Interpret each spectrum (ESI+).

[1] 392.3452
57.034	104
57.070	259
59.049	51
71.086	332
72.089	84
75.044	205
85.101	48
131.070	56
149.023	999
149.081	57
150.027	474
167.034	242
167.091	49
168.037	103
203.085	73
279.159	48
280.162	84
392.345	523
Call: Tentative composition C22H47O5+. What was isolated is the M+1 isotope of that ion. The spectrum may be mixed. Eluted at 5.3 min. CE 21.

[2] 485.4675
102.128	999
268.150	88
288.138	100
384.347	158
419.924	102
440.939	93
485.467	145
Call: Tentative composition C29H61N2O3+. This scan alone may not settle the call. Eluted at 5.3 min. CE 21.
Peaks: 102.128 C6H16N+ | 384.347 C23H46NO3+ | 485.467 C29H61N2O3+ precursor

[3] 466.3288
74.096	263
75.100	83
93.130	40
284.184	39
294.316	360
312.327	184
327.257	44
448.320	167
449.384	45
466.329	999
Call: Ion C23H49NO6P+, likely [M+H]+ of C23H48NO6P; structure open. Class: Glycerophospholipids. Eluted at 5.3 min. CE 21.
Peaks: 74.096 C4H12N+ | 294.316 C20H40N+ | 312.327 C20H42NO+ | 448.320 C23H47NO5P+ (H2O lost) | 466.329 C23H49NO6P+ precursor

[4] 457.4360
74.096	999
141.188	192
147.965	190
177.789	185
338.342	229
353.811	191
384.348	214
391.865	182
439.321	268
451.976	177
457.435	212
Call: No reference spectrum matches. Candidate ion formulas, none certain: C27H57N2O3+ 0.31. Eluted at 5.4 min. CE 21.

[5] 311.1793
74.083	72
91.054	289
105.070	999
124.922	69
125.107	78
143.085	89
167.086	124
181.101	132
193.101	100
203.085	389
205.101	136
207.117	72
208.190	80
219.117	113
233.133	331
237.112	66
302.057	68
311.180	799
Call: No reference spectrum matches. Candidate ion formulas, none certain: C24H23+ 0.80. Assuming C24H23+: peaks explained: 233.133 C18H17+, 219.117 C17H15+, 207.117 C16H15+, 205.101 C16H13+, 203.085 C16H11+, 193.101 C15H13+, 181.101 C14H13+, 167.086 C13H11+, 143.085 C11H11+, 105.070 C8H9+, 91.054 C7H7+. Precursor loses C6H6 to 233.133. Eluted at 5.4 min. CE 21.

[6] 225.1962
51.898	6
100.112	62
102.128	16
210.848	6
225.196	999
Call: Ion C13H25N2O+, likely [M+H]+ of C13H24N2O; structure open. Eluted at 5.4 min. CE 21.
Ranked candidates for C13H24N2O [M+H]+: Dicyclohexylurea, O=C(NC1CCCCC1)NC1CCCCC1: 0.36 | something else: 0.64
Peaks: 100.112 C6H14N+ | 102.128 C6H16N+ | 225.196 C13H25N2O+ precursor

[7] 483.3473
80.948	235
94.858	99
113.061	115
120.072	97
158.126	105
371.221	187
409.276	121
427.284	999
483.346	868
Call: Tentative composition C31H47O4+. This scan alone may not settle the call. Eluted at 5.4 min. CE 21.
Peaks: 371.221 C23H31O4+ | 427.284 C27H39O4+ (C4H8 lost) | 483.346 C31H47O4+ precursor

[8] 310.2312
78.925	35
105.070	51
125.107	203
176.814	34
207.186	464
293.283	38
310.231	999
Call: Ion C17H32N3S+, likely [M+H]+ of C17H31N3S; structure open. Eluted at 5.4 min. CE 21.
Peaks: 105.070 C8H9+ | 125.107 C7H13N2+ | 207.186 C13H23N2+ | 310.231 C17H32N3S+ precursor

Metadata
Source: Homo sapiens; human cytomegalovirus
MS platform: Thermo Orbitrap Exploris 240
Study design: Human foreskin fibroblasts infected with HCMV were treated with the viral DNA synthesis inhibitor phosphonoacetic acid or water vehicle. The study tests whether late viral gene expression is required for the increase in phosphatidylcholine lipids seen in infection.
Sample: method: positive mode, reversed phase C18; treatment: HCMV infection with vehicle (water); material: cultured primary fibroblast cells; time: 72 hours post infection; strain: primary human foreskin fibroblasts (HFF)
Dataset: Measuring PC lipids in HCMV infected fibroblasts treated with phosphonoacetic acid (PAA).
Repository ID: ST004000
